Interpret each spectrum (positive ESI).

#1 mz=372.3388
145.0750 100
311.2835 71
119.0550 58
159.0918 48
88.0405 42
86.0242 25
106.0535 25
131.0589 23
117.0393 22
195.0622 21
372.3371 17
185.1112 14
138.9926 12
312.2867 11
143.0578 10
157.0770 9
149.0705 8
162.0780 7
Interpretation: By mass alone: 159.0918 C10H11N2+, 149.0705 C8H9N2O+, 86.0242 C3H4NO2+. Retention 340 s.

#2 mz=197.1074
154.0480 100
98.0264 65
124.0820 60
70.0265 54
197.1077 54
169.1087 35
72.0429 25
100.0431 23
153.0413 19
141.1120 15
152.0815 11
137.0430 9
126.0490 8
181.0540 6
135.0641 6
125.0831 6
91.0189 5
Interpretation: No confident match or formula. Retention 319 s.

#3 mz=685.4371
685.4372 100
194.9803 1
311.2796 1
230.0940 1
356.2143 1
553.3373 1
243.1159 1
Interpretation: Best ion formula, uncertain: C37H67O7P2+. A better scan would help confirm this. Retention 440 s.
Fragment ions: 685.4372 = precursor; 356.2143 = C26H28O+•; 243.1159 = C19H15+; 230.0940 = C14H14O3+•

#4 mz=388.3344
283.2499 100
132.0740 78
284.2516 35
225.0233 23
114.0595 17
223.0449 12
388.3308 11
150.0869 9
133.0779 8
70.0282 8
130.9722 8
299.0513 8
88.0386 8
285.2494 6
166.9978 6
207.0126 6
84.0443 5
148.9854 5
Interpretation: By mass alone: 84.0443 C4H6NO+, 70.0282 C3H4NO+. Retention 317 s.

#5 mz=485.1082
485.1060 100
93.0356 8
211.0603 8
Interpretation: Likely siloxane background ion. A better scan would help confirm this. Retention 348 s.

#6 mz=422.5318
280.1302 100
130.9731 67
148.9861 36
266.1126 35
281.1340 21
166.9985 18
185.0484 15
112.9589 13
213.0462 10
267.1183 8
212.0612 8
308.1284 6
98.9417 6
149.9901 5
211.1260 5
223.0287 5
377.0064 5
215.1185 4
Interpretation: Likely inorganic or metal-containing ion. A better scan would help confirm this. Retention 282 s.

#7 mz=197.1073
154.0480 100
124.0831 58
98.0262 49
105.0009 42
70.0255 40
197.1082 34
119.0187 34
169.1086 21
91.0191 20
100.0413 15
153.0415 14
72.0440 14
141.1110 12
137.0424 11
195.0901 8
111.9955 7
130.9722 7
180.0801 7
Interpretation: Unassigned. Retention 283 s.

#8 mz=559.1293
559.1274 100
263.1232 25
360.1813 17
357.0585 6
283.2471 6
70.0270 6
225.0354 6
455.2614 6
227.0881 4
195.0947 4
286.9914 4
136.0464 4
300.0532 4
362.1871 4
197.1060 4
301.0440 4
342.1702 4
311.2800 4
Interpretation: Best ion formula, uncertain: C26H25ClN6NaO3S+. A better scan would help confirm this. Retention 375 s.
Structure candidates for C26H25ClN6O3S [M+Na]+, most likely first: 8% N#CCCN(C1CCCC1)S(=O)(=O)c1ccc(Nc2ncc3c(n2)-c2ccc(Cl)cc2NC(=O)C3)cc1; 3% [C-]#[N+]CCN(C1CCCC1)S(=O)(=O)c1ccc(Nc2ncc3c(n2)-c2ccc(Cl)cc2NC(=O)C3)cc1; 89% something else
Fragment ions: 559.1274 = precursor; 360.1813 = C21H22N5O+; 357.0585 = C22H13O3S+; 195.0947 = C10H15N2S+; 70.0270 = CH5NNaO+

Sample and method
Organism listed for the study: Skin microbe isolates
MS platform: impact HD
This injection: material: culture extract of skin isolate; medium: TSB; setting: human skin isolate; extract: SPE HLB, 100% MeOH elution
Title: Human Skin Microbiome Isolates
